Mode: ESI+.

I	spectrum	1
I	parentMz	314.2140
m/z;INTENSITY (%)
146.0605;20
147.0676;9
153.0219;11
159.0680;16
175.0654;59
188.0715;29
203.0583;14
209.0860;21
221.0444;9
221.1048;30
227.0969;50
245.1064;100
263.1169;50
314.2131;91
Likely calcium adduct ion: CaC16H34O3+. (p = 0.52). Retention time: 315 s.

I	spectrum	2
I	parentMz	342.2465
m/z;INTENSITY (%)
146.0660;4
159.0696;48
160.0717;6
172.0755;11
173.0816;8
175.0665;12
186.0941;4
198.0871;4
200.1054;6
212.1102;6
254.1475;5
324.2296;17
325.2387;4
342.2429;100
Tentative composition C22H32NO2+. This scan alone may not settle the call. (p = 0.86). Retention time: 317 s.
Peak formulas, by exact mass: m/z 342.2429 C22H32NO2+ (precursor); m/z 324.2296 C22H30NO+ (loss of H2O); m/z 200.1054 C13H14NO+; m/z 172.0755 C11H10NO+

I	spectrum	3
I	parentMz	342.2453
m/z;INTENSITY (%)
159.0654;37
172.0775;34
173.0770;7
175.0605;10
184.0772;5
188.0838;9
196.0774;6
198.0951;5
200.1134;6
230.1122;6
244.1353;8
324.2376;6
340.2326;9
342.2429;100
Tentative composition C22H32NO2+. Retention time: 313 s.

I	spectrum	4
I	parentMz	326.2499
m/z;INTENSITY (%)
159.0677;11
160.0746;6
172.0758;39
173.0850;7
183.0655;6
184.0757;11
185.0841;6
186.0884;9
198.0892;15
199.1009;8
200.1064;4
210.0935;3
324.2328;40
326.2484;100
Likely formula C22H31NO ([M+H]+, ion C22H32NO+). (p = 0.98). Retention time: 311 s.
Chance of each structure for C22H31NO [M+H]+: 2-[(E)-tridec-4-enyl]-1H-quinolin-4-one, CCCCCCCCC=CCCCc1cc(=O)c2ccccc2[nH]1 0.30; 3-[(E)-dodec-1-enyl]-2-methyl-1H-quinolin-4-one, CCCCCCCCCCC=Cc1c(C)[nH]c2ccccc2c1=O 0.05; other 0.65
Peak formulas, by exact mass: m/z 326.2484 C22H32NO+ (precursor); m/z 198.0892 C13H12NO+; m/z 184.0757 C12H10NO+; m/z 172.0758 C11H10NO+; m/z 160.0746 C10H10NO+

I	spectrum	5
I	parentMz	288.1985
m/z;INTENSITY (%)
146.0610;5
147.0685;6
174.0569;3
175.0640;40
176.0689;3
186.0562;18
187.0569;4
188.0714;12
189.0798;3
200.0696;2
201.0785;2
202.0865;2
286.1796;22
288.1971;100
Likely calcium adduct ion: CaC17H30N+. (p = 0.56). Retention time: 314 s.

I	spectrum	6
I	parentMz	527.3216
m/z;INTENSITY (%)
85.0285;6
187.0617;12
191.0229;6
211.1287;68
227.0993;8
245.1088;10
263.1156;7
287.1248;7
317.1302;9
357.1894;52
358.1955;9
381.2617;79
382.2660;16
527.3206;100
[M+Na]+ of C26H48O9; probably Rha-C10-C10, CCCCCCCC(CC(=O)O)OC(=O)CC(CCCCCCC)OC1OC(C)C(O)C(O)C1O or a near isomer. (p = 0.71). Retention time: 312 s.
Chance of each structure for C26H48O9 [M+Na]+: Rha-C10-C10, CCCCCCCC(CC(=O)O)OC(=O)CC(CCCCCCC)OC1OC(C)C(O)C(O)C1O 0.71; CCCCCCCCC(OC(=O)CC(CCCCCCC)OC1OC(C)C(O)C(O)C1O)C(=O)O 0.04; other 0.25
Peak formulas, by exact mass: m/z 527.3206 C26H48NaO9+ (precursor); m/z 381.2617 C20H38NaO5+; m/z 263.1156 C11H19O7+; m/z 211.1287 C10H20NaO3+; m/z 187.0617 C8H11O5+; m/z 85.0285 C4H5O2+

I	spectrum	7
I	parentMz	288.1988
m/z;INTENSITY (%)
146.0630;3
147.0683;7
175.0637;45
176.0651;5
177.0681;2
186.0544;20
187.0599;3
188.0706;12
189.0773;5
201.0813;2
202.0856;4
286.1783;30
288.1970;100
Likely calcium adduct ion: CaC17H30N+. (p = 0.56). Retention time: 317 s.

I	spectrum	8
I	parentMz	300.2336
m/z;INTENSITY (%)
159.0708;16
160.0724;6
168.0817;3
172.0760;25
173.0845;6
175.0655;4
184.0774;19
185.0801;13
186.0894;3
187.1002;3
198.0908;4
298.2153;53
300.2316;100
Tentative composition C20H30NO+. This scan alone may not settle the call. Retention time: 310 s.

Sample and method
Organism: Pseudomonas aeruginosa
Acquired on: microTOF LC
Sample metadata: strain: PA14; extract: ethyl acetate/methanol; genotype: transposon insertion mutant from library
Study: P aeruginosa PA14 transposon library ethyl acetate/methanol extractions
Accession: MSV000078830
